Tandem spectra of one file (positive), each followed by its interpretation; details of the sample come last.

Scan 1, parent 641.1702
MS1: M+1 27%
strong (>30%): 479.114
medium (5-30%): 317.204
Ion formula probably C28H33O17+. A better scan would help confirm this. RT 36.4 min. Energy setting: 35.

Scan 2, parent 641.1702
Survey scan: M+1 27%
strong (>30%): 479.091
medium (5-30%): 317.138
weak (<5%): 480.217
Ion formula probably C28H33O17+. A better scan would help confirm this. Some main peaks are unassigned, so the spectrum may be mixed. RT 36.4 min. Energy setting: 35.

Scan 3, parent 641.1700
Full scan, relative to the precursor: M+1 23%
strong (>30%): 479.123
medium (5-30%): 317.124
Ion formula probably C28H33O17+. A better scan would help confirm this. RT 36.4 min. Energy setting: 35.

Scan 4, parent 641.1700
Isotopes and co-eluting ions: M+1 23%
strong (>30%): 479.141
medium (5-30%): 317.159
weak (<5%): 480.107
Ion formula probably C28H33O17+. A better scan would help confirm this. RT 36.4 min. Energy setting: 35.
Ranked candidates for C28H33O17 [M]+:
  Petunidin 3,5-O-diglucoside, COc1cc(-c2[o+]c3cc(O)cc(OC4OC(CO)C(O)C(O)C4O)c3cc2OC2OC(CO)C(O)C(O)C2O)cc(O)c1O: 0.21
  COc1cc(-c2[o+]c3cc(OC4OC(CO)C(O)C(O)C4O)cc(O)c3cc2OC2OC(CO)C(O)C(O)C2O)cc(O)c1O: 0.04
  something else: 0.75
Peaks:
  317.159 = C15H25O7+
  479.141 = C19H27O14+

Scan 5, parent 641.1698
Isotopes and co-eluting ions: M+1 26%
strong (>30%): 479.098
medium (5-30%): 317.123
Ion formula probably C28H33O17+. A better scan would help confirm this. RT 36.4 min. Energy setting: 35.
Ranked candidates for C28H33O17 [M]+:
  Petunidin 3,5-O-diglucoside, COc1cc(-c2[o+]c3cc(O)cc(OC4OC(CO)C(O)C(O)C4O)c3cc2OC2OC(CO)C(O)C(O)C2O)cc(O)c1O: 0.18
  COc1cc(-c2[o+]c3cc(OC4OC(CO)C(O)C(O)C4O)cc(O)c3cc2OC2OC(CO)C(O)C(O)C2O)cc(O)c1O: 0.03
  something else: 0.79
Peaks:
  317.123 = C14H21O8+
  479.098 = C25H19O10+

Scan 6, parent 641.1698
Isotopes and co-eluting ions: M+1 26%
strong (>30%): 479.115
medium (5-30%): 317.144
Ion formula probably C28H33O17+. A better scan would help confirm this. RT 36.5 min. Energy setting: 35.

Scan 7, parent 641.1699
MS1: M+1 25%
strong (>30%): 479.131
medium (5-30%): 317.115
Ion formula probably C28H33O17+. A better scan would help confirm this. RT 36.5 min. Energy setting: 35.

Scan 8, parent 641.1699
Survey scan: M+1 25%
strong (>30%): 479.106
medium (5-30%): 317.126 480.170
Ion formula probably C28H33O17+. A better scan would help confirm this. RT 36.5 min. Energy setting: 35.

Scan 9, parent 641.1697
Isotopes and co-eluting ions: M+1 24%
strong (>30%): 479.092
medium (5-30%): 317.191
Ion formula probably C28H33O17+. A better scan would help confirm this. Some main peaks are unassigned, so the spectrum may be mixed. RT 36.5 min. Energy setting: 35.

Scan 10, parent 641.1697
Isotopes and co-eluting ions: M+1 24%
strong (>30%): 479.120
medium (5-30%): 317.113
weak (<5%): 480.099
Ion formula probably C28H33O17+. RT 36.5 min. Energy setting: 35.
Ranked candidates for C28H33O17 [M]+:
  Petunidin 3,5-O-diglucoside, COc1cc(-c2[o+]c3cc(O)cc(OC4OC(CO)C(O)C(O)C4O)c3cc2OC2OC(CO)C(O)C(O)C2O)cc(O)c1O: 0.15
  something else: 0.85
Peaks:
  479.120 = C22H23O12+

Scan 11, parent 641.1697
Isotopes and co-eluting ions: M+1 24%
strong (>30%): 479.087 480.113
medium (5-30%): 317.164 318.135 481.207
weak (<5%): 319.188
Ion formula probably C28H33O17+. A better scan would help confirm this. RT 36.5 min. Energy setting: 35.
Ranked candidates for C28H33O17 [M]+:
  Petunidin 3,5-O-diglucoside, COc1cc(-c2[o+]c3cc(O)cc(OC4OC(CO)C(O)C(O)C4O)c3cc2OC2OC(CO)C(O)C(O)C2O)cc(O)c1O: 0.17
  something else: 0.83
Peaks:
  480.113 = C18H24O15+•

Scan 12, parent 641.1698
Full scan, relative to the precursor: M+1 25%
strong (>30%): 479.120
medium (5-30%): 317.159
Likely formula C28H33O17 ([M]+, ion C28H33O17+). RT 36.5 min. Energy setting: 35.
Ranked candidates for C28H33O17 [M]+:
  Petunidin 3,5-O-diglucoside, COc1cc(-c2[o+]c3cc(O)cc(OC4OC(CO)C(O)C(O)C4O)c3cc2OC2OC(CO)C(O)C(O)C2O)cc(O)c1O: 0.26
  COc1cc(-c2[o+]c3cc(OC4OC(CO)C(O)C(O)C4O)cc(O)c3cc2OC2OC(CO)C(O)C(O)C2O)cc(O)c1O: 0.04
  something else: 0.70
Peaks:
  317.159 = C15H25O7+
  479.120 = C22H23O12+

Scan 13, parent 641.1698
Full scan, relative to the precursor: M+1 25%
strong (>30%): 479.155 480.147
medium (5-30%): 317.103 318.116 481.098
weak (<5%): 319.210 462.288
Ion formula probably C28H33O17+. A better scan would help confirm this. RT 36.5 min. Energy setting: 35.
Ranked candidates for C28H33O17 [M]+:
  Petunidin 3,5-O-diglucoside, COc1cc(-c2[o+]c3cc(O)cc(OC4OC(CO)C(O)C(O)C4O)c3cc2OC2OC(CO)C(O)C(O)C2O)cc(O)c1O: 0.17
  something else: 0.83
Peaks:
  317.103 = C17H17O6+
  479.155 = C23H27O11+
  480.147 = C19H28O14+•
  481.098 = C21H21O13+

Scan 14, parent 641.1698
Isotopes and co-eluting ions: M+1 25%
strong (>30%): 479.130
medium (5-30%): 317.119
Ion formula probably C28H33O17+. A better scan would help confirm this. RT 36.6 min. Energy setting: 35.

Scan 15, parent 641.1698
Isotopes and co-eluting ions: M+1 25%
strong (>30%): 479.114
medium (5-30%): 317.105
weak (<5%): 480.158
Ion formula probably C28H33O17+. A better scan would help confirm this. RT 36.6 min. Energy setting: 35.

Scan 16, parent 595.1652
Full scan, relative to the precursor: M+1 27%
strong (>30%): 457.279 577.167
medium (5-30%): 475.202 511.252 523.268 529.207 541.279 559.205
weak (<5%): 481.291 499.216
Ion formula probably C27H31O15+. A better scan would help confirm this. Some main peaks are unassigned, so the spectrum may be mixed. RT 36.6 min. Energy setting: 35.

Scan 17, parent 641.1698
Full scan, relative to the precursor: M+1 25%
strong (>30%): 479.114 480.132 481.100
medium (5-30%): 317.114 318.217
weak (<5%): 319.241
Ion formula probably C28H33O17+. A better scan would help confirm this. RT 36.6 min. Energy setting: 35.

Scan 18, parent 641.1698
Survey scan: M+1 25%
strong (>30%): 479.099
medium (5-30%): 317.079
Ion formula probably C28H33O17+. A better scan would help confirm this. RT 36.6 min. Energy setting: 35.
Ranked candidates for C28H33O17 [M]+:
  Petunidin 3,5-O-diglucoside, COc1cc(-c2[o+]c3cc(O)cc(OC4OC(CO)C(O)C(O)C4O)c3cc2OC2OC(CO)C(O)C(O)C2O)cc(O)c1O: 0.17
  something else: 0.83
Peaks:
  317.079 = C20H13O4+
  479.099 = C25H19O10+

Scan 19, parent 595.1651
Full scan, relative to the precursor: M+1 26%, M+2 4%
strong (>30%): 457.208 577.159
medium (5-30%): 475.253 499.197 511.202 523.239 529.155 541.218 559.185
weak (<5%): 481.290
Ion formula probably C27H31O15+. A better scan would help confirm this. RT 36.6 min. Energy setting: 35.

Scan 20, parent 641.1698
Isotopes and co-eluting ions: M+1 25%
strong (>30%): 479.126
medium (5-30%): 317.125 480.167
Ion formula probably C28H33O17+. A better scan would help confirm this. RT 36.6 min. Energy setting: 35.

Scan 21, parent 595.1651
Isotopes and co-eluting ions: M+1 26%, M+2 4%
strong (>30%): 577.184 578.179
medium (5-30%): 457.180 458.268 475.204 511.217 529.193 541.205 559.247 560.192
Ion formula probably C27H31O15+. A better scan would help confirm this. Some main peaks are unassigned, so the spectrum may be mixed. RT 36.6 min. Energy setting: 35.

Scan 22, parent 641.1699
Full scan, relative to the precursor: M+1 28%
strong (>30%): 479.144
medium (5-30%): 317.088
Ion formula probably C28H33O17+. A better scan would help confirm this. RT 36.6 min. Energy setting: 35.

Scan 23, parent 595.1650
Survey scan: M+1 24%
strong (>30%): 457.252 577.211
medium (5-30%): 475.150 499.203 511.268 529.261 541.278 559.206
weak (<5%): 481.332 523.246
Ion formula probably C27H31O15+. Some main peaks are unassigned, so the spectrum may be mixed. RT 36.6 min. Energy setting: 35.

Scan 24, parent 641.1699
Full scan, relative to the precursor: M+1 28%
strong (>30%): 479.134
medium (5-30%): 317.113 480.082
Ion formula probably C28H33O17+. A better scan would help confirm this. RT 36.6 min. Energy setting: 35.
Ranked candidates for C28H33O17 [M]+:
  Petunidin 3,5-O-diglucoside, COc1cc(-c2[o+]c3cc(O)cc(OC4OC(CO)C(O)C(O)C4O)c3cc2OC2OC(CO)C(O)C(O)C2O)cc(O)c1O: 0.18
  something else: 0.82
Peaks:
  479.134 = C26H23O9+

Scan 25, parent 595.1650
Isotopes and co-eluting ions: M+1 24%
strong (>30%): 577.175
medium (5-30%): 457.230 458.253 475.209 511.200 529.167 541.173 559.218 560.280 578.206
Ion formula probably C27H31O15+. A better scan would help confirm this. Some main peaks are unassigned, so the spectrum may be mixed. RT 36.6 min. Energy setting: 35.

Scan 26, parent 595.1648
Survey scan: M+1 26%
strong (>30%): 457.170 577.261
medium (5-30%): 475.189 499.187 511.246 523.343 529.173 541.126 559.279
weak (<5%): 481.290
Ion formula probably C27H31O15+. Some main peaks are unassigned, so the spectrum may be mixed. RT 36.6 min. Energy setting: 35.

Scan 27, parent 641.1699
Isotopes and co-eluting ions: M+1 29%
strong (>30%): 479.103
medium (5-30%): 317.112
Ion formula probably C28H33O17+. A better scan would help confirm this. RT 36.6 min. Energy setting: 35.
Ranked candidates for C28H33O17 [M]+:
  Petunidin 3,5-O-diglucoside, COc1cc(-c2[o+]c3cc(O)cc(OC4OC(CO)C(O)C(O)C4O)c3cc2OC2OC(CO)C(O)C(O)C2O)cc(O)c1O: 0.18
  COc1cc(-c2[o+]c3cc(OC4OC(CO)C(O)C(O)C4O)cc(O)c3cc2OC2OC(CO)C(O)C(O)C2O)cc(O)c1O: 0.03
  something else: 0.79
Peaks:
  479.103 = C18H23O15+

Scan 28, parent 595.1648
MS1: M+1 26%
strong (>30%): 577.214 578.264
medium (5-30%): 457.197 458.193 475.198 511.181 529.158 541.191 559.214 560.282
Ion formula probably C27H31O15+. A better scan would help confirm this. Some main peaks are unassigned, so the spectrum may be mixed. RT 36.6 min. Energy setting: 35.

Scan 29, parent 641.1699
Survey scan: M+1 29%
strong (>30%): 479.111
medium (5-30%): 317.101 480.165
Ion formula probably C28H33O17+. A better scan would help confirm this. Some main peaks are unassigned, so the spectrum may be mixed. RT 36.6 min. Energy setting: 35.

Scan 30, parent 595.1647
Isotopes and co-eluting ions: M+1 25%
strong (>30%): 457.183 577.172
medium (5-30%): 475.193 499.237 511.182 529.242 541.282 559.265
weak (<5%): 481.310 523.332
Ion formula probably C27H31O15+. A better scan would help confirm this. Some main peaks are unassigned, so the spectrum may be mixed. RT 36.7 min. Energy setting: 35.

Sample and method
Listed for the study as a whole: Petroselinum crispum, blank sample
Instrument: LTQ-FT (Thermo Fisher Scientific)
This injection: treatment: cultivation shelf grown; cultivar: Paramount; organism: Petroselinum crispum; tissue: shoot
Title: LC-MS analysis of parsley
